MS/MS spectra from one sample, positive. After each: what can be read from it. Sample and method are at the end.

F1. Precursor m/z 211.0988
"77.040","34"
"95.051","129" = C6H7O+ (C5H8O3 lost)
"105.035","1000" = C7H5O+ benzoyl
"106.038","52"
"149.061","445" = C9H9O2+ (*CCOC(=O)c1ccccc1)
"150.065","30"
Annotation: Likely 2-(2-Hydroxyethoxy)ethyl benzoate, O=C(OCCOCCO)c1ccccc1 (C11H14O4, [M+H]+). Likely class: Benzene and substituted derivatives. Observed at 1.1 min.
Ranked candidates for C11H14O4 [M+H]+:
- 2-(2-Hydroxyethoxy)ethyl benzoate, O=C(OCCOCCO)c1ccccc1 (0.75)
- something else (0.25)

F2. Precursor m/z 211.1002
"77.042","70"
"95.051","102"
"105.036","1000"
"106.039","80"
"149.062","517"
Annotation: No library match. Tentative formulas, best first: C8H19O4S+ (73% of fragment height). Low-mass fragments fit 95.051 C6H7O+. Observed at 1.7 min.

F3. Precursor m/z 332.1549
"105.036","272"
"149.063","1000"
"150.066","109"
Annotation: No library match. No confident formula. Observed at 1.8 min.

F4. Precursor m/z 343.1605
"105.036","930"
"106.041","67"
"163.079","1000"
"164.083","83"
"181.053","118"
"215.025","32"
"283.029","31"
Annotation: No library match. Tentative formulas, best first: C18H23N4OS+ (87% of fragment height). Observed at 1.7 min.

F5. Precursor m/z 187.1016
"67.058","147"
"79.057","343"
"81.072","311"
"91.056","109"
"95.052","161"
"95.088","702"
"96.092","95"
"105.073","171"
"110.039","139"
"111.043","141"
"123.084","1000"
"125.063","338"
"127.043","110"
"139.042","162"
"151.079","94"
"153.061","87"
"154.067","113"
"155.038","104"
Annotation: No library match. No confident formula. Neutral losses: CH2O2 + H2O to 123.084. Low-mass fragments fit 81.072 C6H9+. Observed at 2.4 min.

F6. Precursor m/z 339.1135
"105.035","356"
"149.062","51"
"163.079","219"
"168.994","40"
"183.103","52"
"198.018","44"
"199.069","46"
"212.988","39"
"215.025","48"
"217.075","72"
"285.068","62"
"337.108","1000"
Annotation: [M+Na]+ of C18H18O5; best candidate, uncertain: Diethylene glycol dibenzoate, O=C(OCCOCCOC(=O)c1ccccc1)c1ccccc1. The selected precursor is its M+2 isotope peak. Observed at 1.0 min.

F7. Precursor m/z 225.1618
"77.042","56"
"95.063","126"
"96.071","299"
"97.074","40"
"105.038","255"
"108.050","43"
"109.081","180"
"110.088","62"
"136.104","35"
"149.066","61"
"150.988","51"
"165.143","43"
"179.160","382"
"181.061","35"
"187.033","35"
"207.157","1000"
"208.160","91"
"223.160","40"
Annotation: Ion formula probably C12H21N2O2+. A better scan would help confirm this. Some main peaks are unassigned, so the spectrum may be mixed. Observed at 2.8 min.

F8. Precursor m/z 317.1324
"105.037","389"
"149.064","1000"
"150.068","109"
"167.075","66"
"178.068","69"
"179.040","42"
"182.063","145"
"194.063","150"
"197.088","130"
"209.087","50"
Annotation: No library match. Tentative formulas, best first: C17H21N2O2S+ (100% of fragment height). Observed at 2.5 min.

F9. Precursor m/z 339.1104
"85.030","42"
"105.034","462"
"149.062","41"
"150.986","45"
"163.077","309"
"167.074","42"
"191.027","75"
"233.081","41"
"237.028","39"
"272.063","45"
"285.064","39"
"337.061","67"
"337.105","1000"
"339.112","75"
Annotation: [M+Na]+ of C18H18O5; best candidate, uncertain: Diethylene glycol dibenzoate, O=C(OCCOCCOC(=O)c1ccccc1)c1ccccc1. The selected precursor is its M+2 isotope peak. Observed at 0.5 min.

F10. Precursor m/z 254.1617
"70.067","47" = C4H8N+ (C7H12N4O2 lost)
"98.061","111" = C5H8NO+ (C6H12N4O lost)
"105.036","91" = C7H5O+ (C4H15N5O lost)
"113.965","40"
"125.072","183" = C6H9N2O+ (C5H11N3O lost)
"126.057","30"
"167.119","288" = C9H15N2O+ (C2H5N3O lost)
"194.128","54" = C10H16N3O+ (CH4N2O lost)
"195.114","1000" = C10H15N2O2+ (CH5N3 lost)
"196.117","87"
"254.161","121" = precursor
Annotation: [M+H]+ of C11H19N5O2; a weak lead is Verpacamide A, NC(N)=NCCCC1NC(=O)C2CCCN2C1=O or something close to it. Likely class: Carboxylic acids and derivatives. Observed at 0.4 min.
Ranked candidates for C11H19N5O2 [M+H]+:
- Verpacamide A, NC(N)=NCCCC1NC(=O)C2CCCN2C1=O (0.58)
- something else (0.42)

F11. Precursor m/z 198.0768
"83.038","110"
"91.056","65" = C7H7+ (C2H5NO4 lost)
"111.032","190"
"112.040","75" = C5H6NO2+ (C4H6O2 lost)
"125.049","72"
"126.055","1000" = C6H8NO2+ (C3H4O2 lost)
"127.062","116"
"136.039","51" = C7H6NO2+ (C2H6O2 lost)
"137.060","83" = C8H9O2+ (CH3NO2 lost)
"138.058","71"
"146.998","59"
"152.069","253"
"153.075","51"
"198.077","554" = precursor
Annotation: Ion formula probably C9H12NO4+. Observed at 0.4 min.

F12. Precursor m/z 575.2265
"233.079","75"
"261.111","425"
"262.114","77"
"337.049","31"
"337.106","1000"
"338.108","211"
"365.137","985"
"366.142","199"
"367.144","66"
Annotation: Ion C31H36NaO9+, likely [M+Na]+ of C31H36O9; structure open. Observed at 0.5 min.

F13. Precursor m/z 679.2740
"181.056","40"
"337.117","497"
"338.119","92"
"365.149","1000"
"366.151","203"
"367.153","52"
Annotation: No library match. Tentative formulas, best first: C37H43O12+ (94% of fragment height). Observed at 2.9 min.

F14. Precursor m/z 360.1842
"95.049","30"
"105.035","870" = C7H5O+
"106.039","47"
"149.061","38"
"163.077","1000" = C10H11O2+ (C10H15NO3 lost)
"164.081","116"
"215.028","35"
Annotation: [M+NH4]+ of C20H22O5; best candidate, uncertain: Di(propylene glycol) dibenzoate, CC(COCC(C)OC(=O)c1ccccc1)OC(=O)c1ccccc1. Likely class: Benzene and substituted derivatives. Observed at 1.2 min.
Ranked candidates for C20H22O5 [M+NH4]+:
- Di(propylene glycol) dibenzoate, CC(COCC(C)OC(=O)c1ccccc1)OC(=O)c1ccccc1 (0.63)
- 2-(2-benzoyloxypropoxy)propyl benzoate, CC(COC(=O)c1ccccc1)OCC(C)OC(=O)c1ccccc1 (0.14)
- 2-(1-benzoyloxypropan-2-yloxy)propyl benzoate, CC(COC(=O)c1ccccc1)OC(C)COC(=O)c1ccccc1 (0.06)
- 3-(3-benzoyloxypropoxy)propyl benzoate, O=C(OCCCOCCCOC(=O)c1ccccc1)c1ccccc1 (0.04)
- something else (0.13)

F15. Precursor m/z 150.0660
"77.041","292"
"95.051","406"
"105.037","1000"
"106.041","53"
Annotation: Ion C7H8N3O+, likely [M+H]+ of C7H7N3O; structure open. Some main peaks are unassigned, so the spectrum may be mixed. Observed at 1.6 min.

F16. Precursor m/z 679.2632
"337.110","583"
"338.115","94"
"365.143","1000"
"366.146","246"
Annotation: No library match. Tentative formulas, best first: C33H43O15+ (97% of fragment height). Observed at 1.8 min.

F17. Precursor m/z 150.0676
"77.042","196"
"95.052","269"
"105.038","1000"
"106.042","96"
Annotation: Ion formula probably C7H8N3O+. A better scan would help confirm this. Some main peaks are unassigned, so the spectrum may be mixed. Observed at 2.4 min.

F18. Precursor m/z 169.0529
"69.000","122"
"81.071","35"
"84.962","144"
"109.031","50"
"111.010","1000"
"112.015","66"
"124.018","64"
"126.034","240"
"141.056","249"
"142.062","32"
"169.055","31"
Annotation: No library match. Tentative formulas, best first: C6H6FN4O+ (73% of fragment height). Observed at 1.7 min.

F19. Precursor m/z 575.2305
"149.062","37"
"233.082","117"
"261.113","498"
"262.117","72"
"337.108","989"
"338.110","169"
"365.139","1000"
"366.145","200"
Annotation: Ion formula probably C31H36NaO9+. A better scan would help confirm this. Observed at 1.1 min.

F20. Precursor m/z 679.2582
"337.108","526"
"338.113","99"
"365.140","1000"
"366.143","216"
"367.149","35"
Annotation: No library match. Tentative formulas, best first: C33H43O15+ (100% of fragment height); C31H44NaO15+ (100% of fragment height). Observed at 1.2 min.

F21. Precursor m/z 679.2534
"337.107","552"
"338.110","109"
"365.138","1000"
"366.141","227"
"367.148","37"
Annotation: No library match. Tentative formulas, best first: C40H39O10+ (100% of fragment height). Observed at 0.7 min.

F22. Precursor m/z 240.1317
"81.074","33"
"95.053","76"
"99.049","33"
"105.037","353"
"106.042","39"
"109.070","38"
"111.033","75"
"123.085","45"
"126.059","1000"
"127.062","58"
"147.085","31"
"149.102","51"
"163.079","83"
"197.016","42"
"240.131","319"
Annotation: Ion formula probably C13H19O4+. The selected precursor is its M+1 isotope peak. Observed at 2.8 min.

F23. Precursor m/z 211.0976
"77.040","65" = C6H5+ phenyl
"95.050","102" = C6H7O+ (C5H8O3 lost)
"105.034","1000" = C7H5O+ benzoyl
"106.039","35"
"149.060","490" = C9H9O2+ (*CCOC(=O)c1ccccc1)
"150.066","32"
Annotation: Likely 2-(2-Hydroxyethoxy)ethyl benzoate, O=C(OCCOCCO)c1ccccc1 (C11H14O4, [M+H]+). Likely class: Benzene and substituted derivatives. Observed at 0.6 min.
Ranked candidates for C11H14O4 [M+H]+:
- 2-(2-Hydroxyethoxy)ethyl benzoate, O=C(OCCOCCO)c1ccccc1 (0.75)
- something else (0.25)

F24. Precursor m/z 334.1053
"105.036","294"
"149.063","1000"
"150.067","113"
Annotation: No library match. Tentative formulas, best first: C16H20N3OS2+ (100% of fragment height). The first would be C16H19N3OS2 as [M+H]+. Observed at 2.1 min.

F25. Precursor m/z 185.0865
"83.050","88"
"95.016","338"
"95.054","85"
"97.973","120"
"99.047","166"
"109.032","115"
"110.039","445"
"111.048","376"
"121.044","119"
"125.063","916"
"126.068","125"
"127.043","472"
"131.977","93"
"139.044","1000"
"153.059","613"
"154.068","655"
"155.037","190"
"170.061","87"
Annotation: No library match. No confident formula. Neutral losses: CH4O to 153.059, C2H6O to 139.044. Observed at 2.5 min.

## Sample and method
Species: Homo sapiens
Acquired on: maXis
Preparation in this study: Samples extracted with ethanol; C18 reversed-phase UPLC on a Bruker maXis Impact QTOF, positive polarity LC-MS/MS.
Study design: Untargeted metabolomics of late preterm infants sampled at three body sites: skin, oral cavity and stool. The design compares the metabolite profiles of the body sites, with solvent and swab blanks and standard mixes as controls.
Clinical group: healthy late preterm infant
Material: oral cavity swab
Method: C18 RP-UPLC maXis Impact positive mode
